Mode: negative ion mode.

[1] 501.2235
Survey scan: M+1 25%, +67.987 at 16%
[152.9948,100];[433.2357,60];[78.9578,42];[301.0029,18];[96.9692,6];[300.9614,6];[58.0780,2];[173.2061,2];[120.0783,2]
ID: Likely the lipid LPA 18:2 (C21H39O7P, [M-H+HCOONa]-). Another ion of the same compound would help confirm this. Confidence 0.71. Observed at 561 s. Energy setting: 40.
Fragment ions: 78.9578: O3P- | 96.9692: H2O4P-

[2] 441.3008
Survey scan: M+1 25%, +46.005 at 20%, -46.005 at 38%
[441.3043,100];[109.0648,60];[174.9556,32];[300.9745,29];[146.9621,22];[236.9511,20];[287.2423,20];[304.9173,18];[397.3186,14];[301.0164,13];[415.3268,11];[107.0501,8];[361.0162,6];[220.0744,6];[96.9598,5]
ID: No annotation. Observed at 562 s. Energy setting: 40.

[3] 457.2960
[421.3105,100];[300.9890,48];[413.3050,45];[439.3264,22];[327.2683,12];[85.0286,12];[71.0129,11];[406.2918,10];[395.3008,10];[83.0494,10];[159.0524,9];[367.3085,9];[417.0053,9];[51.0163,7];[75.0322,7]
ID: No annotation. The spectrum may be mixed. Observed at 562 s. Energy setting: 40.

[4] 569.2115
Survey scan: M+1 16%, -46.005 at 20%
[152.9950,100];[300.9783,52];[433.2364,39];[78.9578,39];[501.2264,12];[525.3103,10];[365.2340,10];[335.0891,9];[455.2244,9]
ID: Ranked ion formulas (unconfirmed): C22H38N2O13P- (93% of fragment height). Observed at 562 s. Energy setting: 40.

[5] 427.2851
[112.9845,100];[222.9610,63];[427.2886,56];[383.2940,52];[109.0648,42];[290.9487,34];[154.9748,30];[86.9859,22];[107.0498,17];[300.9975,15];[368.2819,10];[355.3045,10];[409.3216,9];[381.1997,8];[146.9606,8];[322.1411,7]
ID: No confident match or formula. The spectrum may be mixed. Observed at 562 s. Energy setting: 40.

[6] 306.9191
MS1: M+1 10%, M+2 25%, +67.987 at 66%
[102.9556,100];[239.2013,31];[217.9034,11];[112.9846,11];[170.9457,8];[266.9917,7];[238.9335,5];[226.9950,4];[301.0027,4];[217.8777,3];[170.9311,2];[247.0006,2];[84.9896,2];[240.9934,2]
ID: Reads as salt cluster ion (C4H4O8ClNa4-). Confidence 0.94. Observed at 563 s. Energy setting: 40.

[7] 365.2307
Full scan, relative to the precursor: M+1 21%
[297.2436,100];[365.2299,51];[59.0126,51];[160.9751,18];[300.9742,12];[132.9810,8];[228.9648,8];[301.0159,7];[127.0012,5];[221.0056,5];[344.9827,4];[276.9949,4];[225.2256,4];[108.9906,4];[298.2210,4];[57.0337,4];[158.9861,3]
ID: Ion formula probably C19H34NaO5-. Another ion of the same compound would help confirm this. Observed at 563 s. Energy setting: 40.

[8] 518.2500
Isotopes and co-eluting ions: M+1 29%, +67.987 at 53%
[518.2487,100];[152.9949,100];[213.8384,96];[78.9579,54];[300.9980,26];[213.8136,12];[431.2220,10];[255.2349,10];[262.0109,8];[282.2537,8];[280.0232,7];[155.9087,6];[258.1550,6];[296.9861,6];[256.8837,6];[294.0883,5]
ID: Likely the lipid LPS 16:0 (C22H44NO9P, [M+Na-2H]-). Another ion of the same compound would help confirm this. Confidence 0.81. Observed at 563 s. Energy setting: 40.
Fragment ions: 78.9579: O3P- | 518.2487: precursor

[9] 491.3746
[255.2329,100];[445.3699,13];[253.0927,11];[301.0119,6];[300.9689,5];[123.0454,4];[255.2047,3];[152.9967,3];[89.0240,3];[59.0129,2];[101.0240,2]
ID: Ion formula probably C30H51O5-. The spectrum may be mixed. Observed at 563 s. Energy setting: 40.

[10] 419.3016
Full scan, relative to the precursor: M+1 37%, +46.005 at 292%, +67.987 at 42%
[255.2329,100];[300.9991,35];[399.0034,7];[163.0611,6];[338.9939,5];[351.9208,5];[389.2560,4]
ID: Ion formula probably C22H43O7-. Observed at 564 s. Energy setting: 40.

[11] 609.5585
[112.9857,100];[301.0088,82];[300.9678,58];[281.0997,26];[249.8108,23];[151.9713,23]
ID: Reads as inorganic or metal-containing ion. Confidence 0.80. The spectrum may be mixed. Observed at 565 s. Energy setting: 40.

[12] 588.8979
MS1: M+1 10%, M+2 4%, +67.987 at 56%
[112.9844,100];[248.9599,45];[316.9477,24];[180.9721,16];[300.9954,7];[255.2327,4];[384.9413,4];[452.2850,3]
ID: Reads as inorganic or metal-containing ion. Confidence 0.80. Observed at 565 s. Energy setting: 40.

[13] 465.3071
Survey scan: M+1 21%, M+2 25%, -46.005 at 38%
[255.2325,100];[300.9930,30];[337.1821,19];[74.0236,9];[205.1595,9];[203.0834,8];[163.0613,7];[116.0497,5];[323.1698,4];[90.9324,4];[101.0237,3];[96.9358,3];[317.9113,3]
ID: Unassigned. Observed at 565 s. Energy setting: 40.

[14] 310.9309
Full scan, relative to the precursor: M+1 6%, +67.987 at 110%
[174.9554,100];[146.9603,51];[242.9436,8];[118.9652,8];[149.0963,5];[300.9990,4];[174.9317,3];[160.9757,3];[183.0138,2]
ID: Reads as inorganic or metal-containing ion. Confidence 0.80. Observed at 566 s. Energy setting: 40.

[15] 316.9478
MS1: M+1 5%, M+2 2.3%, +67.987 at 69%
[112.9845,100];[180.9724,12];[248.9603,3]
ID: Reads as salt cluster ion (C5HO6F6Na2-). Confidence 0.95. Observed at 566 s. Energy setting: 40.

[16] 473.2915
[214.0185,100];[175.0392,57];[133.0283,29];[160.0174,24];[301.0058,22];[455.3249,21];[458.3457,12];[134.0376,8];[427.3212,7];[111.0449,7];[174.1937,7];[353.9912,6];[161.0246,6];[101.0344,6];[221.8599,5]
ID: No confident match or formula. The spectrum may be mixed. Observed at 566 s. Energy setting: 40.

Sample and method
Species: Triticum aestivum
Mass spectrometer: Thermo Q Exactive HF-X Orbitrap
This injection: strain: Zhengmai 7698; method: negative polarity, C18; extract: 80% methanol; material: grain; sample source: wheat grains; cultivar: ZM7698
Data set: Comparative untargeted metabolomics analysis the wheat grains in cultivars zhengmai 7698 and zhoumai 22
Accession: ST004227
